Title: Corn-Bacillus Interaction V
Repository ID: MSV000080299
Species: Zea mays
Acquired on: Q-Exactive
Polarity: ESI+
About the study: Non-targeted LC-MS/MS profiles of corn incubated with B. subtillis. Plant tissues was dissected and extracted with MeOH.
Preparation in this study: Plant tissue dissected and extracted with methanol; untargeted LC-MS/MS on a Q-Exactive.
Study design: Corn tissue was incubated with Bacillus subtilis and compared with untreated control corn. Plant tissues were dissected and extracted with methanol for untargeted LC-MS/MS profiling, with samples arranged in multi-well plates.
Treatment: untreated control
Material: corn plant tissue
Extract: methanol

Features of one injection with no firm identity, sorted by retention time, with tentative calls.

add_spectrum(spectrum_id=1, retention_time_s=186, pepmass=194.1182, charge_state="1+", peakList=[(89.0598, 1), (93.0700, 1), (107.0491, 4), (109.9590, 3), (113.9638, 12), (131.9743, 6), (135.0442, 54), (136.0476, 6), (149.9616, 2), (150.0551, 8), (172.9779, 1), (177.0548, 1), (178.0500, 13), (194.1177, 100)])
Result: Likely formula C11H15NO2 ([M+H]+, ion C11H16NO2+). (p = 0.73).
Assigned peaks: 107.0491: C7H7O+ | 135.0442: C8H7O2+ | 150.0551: C8H8NO2+ | 194.1177: precursor

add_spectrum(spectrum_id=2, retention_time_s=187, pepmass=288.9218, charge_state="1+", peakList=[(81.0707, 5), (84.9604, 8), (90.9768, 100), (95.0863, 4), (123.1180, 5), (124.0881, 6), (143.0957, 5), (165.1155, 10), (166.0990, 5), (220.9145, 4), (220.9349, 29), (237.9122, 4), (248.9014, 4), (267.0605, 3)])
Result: Reads as inorganic or metal-containing ion. A better scan would help confirm this. (p = 0.78)

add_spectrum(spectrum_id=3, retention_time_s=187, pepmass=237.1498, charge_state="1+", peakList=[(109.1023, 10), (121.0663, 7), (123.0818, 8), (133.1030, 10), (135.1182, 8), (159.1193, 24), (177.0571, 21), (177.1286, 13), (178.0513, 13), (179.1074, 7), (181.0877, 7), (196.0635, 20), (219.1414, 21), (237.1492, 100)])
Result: Ion formula probably C14H21O3+.

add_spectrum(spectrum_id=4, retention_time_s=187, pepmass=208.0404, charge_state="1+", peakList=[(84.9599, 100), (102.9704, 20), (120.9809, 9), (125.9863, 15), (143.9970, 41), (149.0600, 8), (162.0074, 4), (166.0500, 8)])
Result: Likely calcium adduct ion: CaC7H10N3O2+. (p = 0.80)

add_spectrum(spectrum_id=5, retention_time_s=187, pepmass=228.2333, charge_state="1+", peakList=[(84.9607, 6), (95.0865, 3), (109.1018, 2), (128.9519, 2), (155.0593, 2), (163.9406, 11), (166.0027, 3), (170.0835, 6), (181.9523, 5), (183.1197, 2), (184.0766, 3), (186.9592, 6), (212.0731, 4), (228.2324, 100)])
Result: Ion formula probably C14H30NO+. A better scan would help confirm this.

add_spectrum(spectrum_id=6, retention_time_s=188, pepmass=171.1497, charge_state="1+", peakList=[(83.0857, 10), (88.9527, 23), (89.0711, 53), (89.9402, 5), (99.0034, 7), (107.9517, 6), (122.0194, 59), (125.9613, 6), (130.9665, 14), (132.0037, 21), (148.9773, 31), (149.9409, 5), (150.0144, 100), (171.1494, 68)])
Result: Ion formula probably C9H19N2O+. This spectrum alone may not be enough to confirm it. Some main peaks are unassigned, so the spectrum may be mixed.

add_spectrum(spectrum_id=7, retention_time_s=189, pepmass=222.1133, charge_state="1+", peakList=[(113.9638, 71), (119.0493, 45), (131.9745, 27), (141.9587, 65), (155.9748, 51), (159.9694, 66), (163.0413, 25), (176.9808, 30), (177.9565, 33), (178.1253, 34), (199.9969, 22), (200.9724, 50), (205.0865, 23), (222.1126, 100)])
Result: Composition C12H16NO3+; not identified further. A better scan would help confirm this. Some main peaks are unassigned, so the spectrum may be mixed.

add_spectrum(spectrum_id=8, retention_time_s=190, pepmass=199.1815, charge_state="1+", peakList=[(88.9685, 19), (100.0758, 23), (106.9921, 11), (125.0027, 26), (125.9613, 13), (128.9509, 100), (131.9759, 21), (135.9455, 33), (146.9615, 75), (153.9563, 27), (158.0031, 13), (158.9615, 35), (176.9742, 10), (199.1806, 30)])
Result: Ion formula probably C11H23N2O+. This spectrum alone may not be enough to confirm it. Some main peaks are unassigned, so the spectrum may be mixed.

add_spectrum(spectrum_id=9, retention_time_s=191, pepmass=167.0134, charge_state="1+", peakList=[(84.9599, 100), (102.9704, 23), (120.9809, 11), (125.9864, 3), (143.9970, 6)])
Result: Reads as inorganic or metal-containing ion. (p = 0.80)

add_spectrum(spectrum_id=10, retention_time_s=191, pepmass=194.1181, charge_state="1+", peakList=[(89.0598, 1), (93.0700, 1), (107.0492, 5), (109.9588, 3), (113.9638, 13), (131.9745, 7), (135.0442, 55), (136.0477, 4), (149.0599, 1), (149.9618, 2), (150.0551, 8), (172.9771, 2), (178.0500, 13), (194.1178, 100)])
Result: Likely formula C11H15NO2 ([M+H]+, ion C11H16NO2+). (p = 0.74).
Assigned peaks: 107.0492: C7H7O+ | 135.0442: C8H7O2+ | 150.0551: C8H8NO2+ | 194.1178: precursor

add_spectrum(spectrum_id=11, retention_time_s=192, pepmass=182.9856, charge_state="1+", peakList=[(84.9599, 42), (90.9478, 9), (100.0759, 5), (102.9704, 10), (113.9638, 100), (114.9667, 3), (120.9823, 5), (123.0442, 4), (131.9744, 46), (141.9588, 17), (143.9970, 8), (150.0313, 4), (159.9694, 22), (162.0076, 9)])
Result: Reads as inorganic or metal-containing ion. (p = 0.80)

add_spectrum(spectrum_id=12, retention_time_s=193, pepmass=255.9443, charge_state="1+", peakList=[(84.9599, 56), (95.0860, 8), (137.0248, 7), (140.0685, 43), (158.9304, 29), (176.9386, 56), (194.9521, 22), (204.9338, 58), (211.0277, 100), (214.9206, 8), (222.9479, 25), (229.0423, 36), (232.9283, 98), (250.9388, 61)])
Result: Reads as inorganic or metal-containing ion. (p = 0.80)

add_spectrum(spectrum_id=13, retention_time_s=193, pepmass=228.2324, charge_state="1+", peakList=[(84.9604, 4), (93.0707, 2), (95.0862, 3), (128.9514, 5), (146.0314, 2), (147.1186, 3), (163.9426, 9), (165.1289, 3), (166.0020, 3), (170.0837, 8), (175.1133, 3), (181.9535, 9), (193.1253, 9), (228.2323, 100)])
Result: Ion formula probably C14H30NO+. A better scan would help confirm this.

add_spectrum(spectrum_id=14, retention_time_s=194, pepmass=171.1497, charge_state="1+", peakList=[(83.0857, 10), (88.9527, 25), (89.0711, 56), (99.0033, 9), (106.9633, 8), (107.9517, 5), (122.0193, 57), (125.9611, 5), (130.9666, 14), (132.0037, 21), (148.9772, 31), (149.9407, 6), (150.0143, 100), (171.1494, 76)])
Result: Ion formula probably C9H19N2O+. This spectrum alone may not be enough to confirm it. Some main peaks are unassigned, so the spectrum may be mixed.

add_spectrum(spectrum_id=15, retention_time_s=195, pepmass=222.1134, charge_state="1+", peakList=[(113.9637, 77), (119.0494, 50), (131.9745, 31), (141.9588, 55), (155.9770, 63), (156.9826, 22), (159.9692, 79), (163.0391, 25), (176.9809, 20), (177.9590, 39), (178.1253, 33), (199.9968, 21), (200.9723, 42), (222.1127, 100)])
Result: Composition C12H16NO3+; not identified further. A better scan would help confirm this. Some main peaks are unassigned, so the spectrum may be mixed.

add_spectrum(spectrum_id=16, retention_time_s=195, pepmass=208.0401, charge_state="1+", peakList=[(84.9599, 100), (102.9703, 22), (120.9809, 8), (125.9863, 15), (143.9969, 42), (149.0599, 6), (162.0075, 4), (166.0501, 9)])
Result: Likely calcium adduct ion: CaC7H10N3O2+. (p = 0.80)

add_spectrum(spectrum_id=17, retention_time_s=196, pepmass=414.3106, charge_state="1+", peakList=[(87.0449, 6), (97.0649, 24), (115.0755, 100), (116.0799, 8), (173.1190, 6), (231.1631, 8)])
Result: Small ions: 115.0755 C6H11O2+, 97.0649 C6H9O+.

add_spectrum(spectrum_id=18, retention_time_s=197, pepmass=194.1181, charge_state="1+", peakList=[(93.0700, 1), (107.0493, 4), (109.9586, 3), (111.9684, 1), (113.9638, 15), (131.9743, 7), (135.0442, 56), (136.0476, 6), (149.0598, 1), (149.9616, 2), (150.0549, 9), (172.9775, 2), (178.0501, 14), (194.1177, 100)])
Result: Likely formula C11H15NO2 ([M+H]+, ion C11H16NO2+). (p = 0.73).
Assigned peaks: 107.0493: C7H7O+ | 135.0442: C8H7O2+ | 150.0549: C8H8NO2+ | 194.1177: precursor

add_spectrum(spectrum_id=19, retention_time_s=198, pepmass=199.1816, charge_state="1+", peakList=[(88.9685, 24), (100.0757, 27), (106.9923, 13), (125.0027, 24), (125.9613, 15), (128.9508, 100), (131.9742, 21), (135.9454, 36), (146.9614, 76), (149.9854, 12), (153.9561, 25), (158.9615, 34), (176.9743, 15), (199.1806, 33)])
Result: Ion formula probably C11H23N2O+. This spectrum alone may not be enough to confirm it. Some main peaks are unassigned, so the spectrum may be mixed.

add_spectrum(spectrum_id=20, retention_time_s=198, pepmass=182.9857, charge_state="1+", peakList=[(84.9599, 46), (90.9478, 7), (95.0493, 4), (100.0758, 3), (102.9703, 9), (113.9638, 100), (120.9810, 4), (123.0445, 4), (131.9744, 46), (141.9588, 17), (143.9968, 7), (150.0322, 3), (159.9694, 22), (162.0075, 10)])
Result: Reads as inorganic or metal-containing ion. (p = 0.80)

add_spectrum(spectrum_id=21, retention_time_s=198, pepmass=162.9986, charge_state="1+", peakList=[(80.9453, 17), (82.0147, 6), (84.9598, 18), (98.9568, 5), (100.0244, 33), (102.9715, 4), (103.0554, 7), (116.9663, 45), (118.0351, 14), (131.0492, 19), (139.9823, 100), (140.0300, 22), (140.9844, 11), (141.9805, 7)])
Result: Reads as inorganic or metal-containing ion. A better scan would help confirm this. (p = 0.78)

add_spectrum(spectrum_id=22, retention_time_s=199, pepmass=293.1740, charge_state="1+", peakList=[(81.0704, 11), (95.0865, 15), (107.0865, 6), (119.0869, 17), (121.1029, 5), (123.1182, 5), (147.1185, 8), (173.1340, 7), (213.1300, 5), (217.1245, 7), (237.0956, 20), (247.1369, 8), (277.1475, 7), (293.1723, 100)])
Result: Small ions: 81.0704 C6H9+.

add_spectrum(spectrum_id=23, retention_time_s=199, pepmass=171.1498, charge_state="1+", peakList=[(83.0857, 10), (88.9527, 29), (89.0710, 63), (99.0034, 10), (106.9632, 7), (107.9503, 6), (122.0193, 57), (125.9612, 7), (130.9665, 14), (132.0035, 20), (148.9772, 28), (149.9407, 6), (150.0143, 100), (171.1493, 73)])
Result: Ion formula probably C9H19N2O+. This spectrum alone may not be enough to confirm it. Some main peaks are unassigned, so the spectrum may be mixed.

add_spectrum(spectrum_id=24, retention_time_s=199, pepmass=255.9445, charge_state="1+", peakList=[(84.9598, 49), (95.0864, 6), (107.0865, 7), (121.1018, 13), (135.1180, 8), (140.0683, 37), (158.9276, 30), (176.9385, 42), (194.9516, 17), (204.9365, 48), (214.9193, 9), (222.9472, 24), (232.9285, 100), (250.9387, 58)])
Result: Reads as inorganic or metal-containing ion. (p = 0.80)

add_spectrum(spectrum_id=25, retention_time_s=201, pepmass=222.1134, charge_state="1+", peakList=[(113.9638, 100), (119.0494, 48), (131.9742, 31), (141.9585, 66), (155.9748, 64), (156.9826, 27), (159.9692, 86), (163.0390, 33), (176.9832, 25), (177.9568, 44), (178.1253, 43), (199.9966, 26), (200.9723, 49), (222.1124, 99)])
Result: Composition C12H16NO3+; not identified further. A better scan would help confirm this. Some main peaks are unassigned, so the spectrum may be mixed.

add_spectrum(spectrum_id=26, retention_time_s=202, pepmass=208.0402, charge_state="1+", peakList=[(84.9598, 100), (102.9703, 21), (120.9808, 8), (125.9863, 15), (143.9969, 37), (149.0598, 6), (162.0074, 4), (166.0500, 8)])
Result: Likely calcium adduct ion: CaC7H10N3O2+. (p = 0.80)

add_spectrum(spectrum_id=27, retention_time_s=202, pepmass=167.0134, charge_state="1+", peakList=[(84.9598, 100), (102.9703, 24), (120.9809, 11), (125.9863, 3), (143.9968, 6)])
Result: Reads as inorganic or metal-containing ion. (p = 0.80)

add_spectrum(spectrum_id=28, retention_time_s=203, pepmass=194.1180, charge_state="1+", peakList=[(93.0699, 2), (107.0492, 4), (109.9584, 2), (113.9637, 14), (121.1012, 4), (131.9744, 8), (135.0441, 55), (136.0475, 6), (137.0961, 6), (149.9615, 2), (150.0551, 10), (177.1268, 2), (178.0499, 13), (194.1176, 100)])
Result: Likely formula C11H15NO2 ([M+H]+, ion C11H16NO2+). (p = 0.72).
Assigned peaks: 107.0492: C7H7O+ | 121.1012: C9H13+ | 135.0441: C8H7O2+ | 137.0961: C9H13O+ | 150.0551: C8H8NO2+ | 194.1176: precursor

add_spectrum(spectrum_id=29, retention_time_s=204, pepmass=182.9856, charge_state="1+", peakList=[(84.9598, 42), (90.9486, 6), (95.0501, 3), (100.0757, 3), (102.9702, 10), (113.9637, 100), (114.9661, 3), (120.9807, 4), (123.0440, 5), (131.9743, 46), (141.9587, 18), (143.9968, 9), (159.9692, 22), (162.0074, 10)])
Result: Reads as inorganic or metal-containing ion. (p = 0.80)
